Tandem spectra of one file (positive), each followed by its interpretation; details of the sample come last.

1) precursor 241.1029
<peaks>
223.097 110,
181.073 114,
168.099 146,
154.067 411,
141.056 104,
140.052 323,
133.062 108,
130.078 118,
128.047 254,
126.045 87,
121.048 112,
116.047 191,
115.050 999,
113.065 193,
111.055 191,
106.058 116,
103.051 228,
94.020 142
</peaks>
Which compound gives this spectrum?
No formula scored well. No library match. Eluted at 435 s.

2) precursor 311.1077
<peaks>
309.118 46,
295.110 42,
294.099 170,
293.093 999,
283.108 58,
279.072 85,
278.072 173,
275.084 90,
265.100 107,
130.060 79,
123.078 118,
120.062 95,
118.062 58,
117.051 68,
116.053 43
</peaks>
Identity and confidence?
Neutral losses: CH2O2 to 265.100. Candidate ion formulas, none certain: C14H19N2O4S+, score 0.27. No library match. Eluted at 440 s.

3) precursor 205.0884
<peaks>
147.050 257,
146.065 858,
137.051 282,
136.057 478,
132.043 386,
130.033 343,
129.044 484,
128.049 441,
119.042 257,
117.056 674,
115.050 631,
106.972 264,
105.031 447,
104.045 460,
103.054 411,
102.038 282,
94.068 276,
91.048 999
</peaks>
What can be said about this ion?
No formula scored well. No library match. Eluted at 441 s.

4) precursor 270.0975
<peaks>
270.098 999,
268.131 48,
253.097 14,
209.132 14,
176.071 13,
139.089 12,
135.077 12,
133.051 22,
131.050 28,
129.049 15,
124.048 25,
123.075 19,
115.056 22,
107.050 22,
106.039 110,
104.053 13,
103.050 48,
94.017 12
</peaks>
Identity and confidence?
No formula scored well. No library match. Eluted at 444 s.

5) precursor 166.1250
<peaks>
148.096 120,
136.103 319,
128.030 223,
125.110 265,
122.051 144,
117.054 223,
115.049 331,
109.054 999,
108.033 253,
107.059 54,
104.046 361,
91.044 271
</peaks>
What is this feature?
No formula scored well. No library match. Eluted at 445 s.

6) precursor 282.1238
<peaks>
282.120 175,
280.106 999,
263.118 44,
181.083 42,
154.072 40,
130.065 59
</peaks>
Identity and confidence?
Ion formula probably C16H16N3O2+. This scan alone may not settle the call. Eluted at 447 s.

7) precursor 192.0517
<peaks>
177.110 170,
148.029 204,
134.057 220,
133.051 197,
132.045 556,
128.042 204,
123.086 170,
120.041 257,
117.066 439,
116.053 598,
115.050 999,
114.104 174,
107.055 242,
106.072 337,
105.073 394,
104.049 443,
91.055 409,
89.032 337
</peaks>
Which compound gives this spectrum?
No formula scored well. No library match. Eluted at 448 s.

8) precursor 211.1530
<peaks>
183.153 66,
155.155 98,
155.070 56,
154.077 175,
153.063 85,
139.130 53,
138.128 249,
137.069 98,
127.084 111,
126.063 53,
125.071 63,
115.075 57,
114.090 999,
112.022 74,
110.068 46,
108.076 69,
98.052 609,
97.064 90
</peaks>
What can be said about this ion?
No formula scored well. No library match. Eluted at 449 s.

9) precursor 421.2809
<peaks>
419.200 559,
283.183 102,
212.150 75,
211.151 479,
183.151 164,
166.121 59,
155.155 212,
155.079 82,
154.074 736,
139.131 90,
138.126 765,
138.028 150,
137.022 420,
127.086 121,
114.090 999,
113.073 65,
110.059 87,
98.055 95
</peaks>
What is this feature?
Ion formula probably C22H37N4O4+. Eluted at 449 s.
Possible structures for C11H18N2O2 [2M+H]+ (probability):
Cyclo(proline-leucine), CC(C)CC1NC(=O)C2CCCN2C1=O 30%
none of these 70%
Peak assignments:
110.059: C6H8NO+
127.086: C6H11N2O+
137.022: C7H5O3+
138.126: C9H16N+
154.074: C7H10N2O2+•
155.155: C9H19N2+
166.121: C10H16NO+

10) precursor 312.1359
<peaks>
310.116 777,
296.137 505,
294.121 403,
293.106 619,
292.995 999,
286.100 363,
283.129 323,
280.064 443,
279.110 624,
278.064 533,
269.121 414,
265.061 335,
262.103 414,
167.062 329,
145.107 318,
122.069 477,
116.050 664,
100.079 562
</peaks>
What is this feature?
Small ions: 145.107 C5H13N4O+. No formula scored well. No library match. Eluted at 451 s.

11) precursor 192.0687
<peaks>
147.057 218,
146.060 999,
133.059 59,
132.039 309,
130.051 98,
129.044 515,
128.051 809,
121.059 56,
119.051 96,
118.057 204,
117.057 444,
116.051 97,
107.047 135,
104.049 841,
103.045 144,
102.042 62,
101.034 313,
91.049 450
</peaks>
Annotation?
Probably not a sample metabolite as such: calcium adduct ion, CaC7H12N4+. Eluted at 453 s.

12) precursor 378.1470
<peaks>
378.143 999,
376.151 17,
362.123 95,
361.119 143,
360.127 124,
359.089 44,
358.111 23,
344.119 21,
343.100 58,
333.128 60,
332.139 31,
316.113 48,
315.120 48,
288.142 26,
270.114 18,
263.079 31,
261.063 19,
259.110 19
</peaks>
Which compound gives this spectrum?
Neutral losses: NH3 to 361.119, CH2O2 to 332.139. No formula scored well. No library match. Eluted at 454 s.

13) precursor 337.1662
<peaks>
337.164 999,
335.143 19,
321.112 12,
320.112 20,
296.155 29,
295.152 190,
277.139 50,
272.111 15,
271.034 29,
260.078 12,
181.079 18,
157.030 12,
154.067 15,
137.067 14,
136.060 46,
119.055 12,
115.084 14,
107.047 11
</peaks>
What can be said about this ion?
Ion formula probably C18H25O6+. The call may need more than this one scan. Eluted at 457 s.
Peak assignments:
295.152: C16H23O5+ (C2H2O lost)
337.164: precursor

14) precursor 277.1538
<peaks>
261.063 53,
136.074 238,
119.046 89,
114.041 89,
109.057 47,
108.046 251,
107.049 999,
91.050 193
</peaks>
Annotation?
Tentatively Cyclo(Tyr-Leu), CC(C)CC1NC(=O)C(Cc2ccc(O)cc2)NC1=O or a related isomer (C15H20N2O3, [M+H]+). This scan alone may not settle the call. Eluted at 463 s.
Possible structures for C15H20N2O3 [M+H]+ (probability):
Cyclo(Tyr-Leu), CC(C)CC1NC(=O)C(Cc2ccc(O)cc2)NC1=O 29%
CCC(C)C1NC(=O)C(Cc2ccc(O)cc2)NC1=O 8%
none of these 63%
Peak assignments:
91.050: C2H7N2O2+ (C13H14O lost)
107.049: C7H7O+ (C8H14N2O2 lost)
136.074: C8H10NO+ (C7H11NO2 lost)

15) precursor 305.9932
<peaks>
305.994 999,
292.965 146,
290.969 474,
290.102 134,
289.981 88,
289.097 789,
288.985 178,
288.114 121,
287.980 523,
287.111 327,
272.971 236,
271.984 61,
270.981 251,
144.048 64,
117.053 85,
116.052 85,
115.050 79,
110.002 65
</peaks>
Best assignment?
Neutral losses: H2O to 287.980. No formula scored well. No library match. Eluted at 465 s.

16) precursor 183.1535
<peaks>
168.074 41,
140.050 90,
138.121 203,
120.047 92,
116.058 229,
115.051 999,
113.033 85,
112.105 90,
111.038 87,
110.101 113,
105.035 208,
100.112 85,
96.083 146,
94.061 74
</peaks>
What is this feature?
No formula scored well. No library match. Eluted at 467 s.

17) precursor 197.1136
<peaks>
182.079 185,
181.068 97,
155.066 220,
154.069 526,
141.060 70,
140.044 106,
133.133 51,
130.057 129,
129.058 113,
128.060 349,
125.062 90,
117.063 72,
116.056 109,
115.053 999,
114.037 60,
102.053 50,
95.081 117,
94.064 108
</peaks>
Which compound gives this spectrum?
Neutral losses: C3H6 to 155.066. Small ions: 140.044 C5H6N3O2+. No formula scored well. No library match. Eluted at 473 s.

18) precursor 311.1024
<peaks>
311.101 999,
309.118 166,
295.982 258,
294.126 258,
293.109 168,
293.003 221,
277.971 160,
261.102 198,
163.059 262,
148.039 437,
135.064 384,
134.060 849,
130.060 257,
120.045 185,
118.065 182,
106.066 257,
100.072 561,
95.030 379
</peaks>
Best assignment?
Small ions: 118.065 C8H8N+. No formula scored well. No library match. Eluted at 474 s.

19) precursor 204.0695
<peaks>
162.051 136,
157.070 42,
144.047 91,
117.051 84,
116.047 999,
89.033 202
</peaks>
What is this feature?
Candidate ion formulas, none certain: C8H14NO3S+, score 0.29. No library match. Eluted at 479 s.

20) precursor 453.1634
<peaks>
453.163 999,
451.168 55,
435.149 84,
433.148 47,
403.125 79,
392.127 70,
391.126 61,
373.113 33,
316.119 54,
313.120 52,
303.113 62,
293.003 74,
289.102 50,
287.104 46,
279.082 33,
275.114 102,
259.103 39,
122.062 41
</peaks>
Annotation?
Neutral losses: H2O to 435.149. No formula scored well. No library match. Eluted at 480 s.

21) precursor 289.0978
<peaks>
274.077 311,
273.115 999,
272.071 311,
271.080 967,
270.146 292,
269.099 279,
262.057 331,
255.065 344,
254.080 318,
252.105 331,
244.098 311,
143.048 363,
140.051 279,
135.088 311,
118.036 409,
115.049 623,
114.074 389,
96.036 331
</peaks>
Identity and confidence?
Small ions: 115.049 C4H7N2O2+. No formula scored well. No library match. Eluted at 482 s.

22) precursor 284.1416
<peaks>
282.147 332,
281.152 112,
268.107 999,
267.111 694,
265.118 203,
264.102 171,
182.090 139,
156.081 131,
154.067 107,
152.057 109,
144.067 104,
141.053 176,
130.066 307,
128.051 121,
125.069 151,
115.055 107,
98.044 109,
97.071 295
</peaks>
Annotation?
Small ions: 156.081 C11H10N+. No formula scored well. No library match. Eluted at 483 s.

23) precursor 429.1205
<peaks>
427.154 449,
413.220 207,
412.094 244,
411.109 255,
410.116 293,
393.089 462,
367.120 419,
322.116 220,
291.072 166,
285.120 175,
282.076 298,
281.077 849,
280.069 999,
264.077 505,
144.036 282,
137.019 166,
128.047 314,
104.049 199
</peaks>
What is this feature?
Small ions: 104.049 C7H6N+. Candidate ion formulas, none certain: C19H21F3N2O4P+, score 0.23; C20H21ClF3N2O3+, score 0.12. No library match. Eluted at 484 s.

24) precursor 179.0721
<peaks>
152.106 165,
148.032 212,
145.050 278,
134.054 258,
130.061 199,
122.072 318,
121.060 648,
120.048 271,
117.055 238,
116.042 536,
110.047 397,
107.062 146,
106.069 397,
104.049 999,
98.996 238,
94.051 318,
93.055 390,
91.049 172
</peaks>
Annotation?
Small ions: 104.049 C7H6N+, 93.055 C3H9O3+. No formula scored well. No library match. Eluted at 489 s.

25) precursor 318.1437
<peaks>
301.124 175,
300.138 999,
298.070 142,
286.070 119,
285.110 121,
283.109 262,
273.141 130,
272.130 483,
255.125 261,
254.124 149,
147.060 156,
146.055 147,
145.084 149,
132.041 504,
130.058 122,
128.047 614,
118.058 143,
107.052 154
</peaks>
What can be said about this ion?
No formula scored well. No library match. Eluted at 490 s.

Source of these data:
Organism or sample type: Paracoccus homiensis
Instrument: micrOTOF-Q II
Preparation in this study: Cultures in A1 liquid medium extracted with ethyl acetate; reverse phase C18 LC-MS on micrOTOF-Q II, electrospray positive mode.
This injection: insecticidal activity class: C; material: bacterial culture extract; medium: A1 liquid medium; extract: ethyl acetate; method: C18 reverse phase, ESI positive, micrOTOF-Q II
Dataset: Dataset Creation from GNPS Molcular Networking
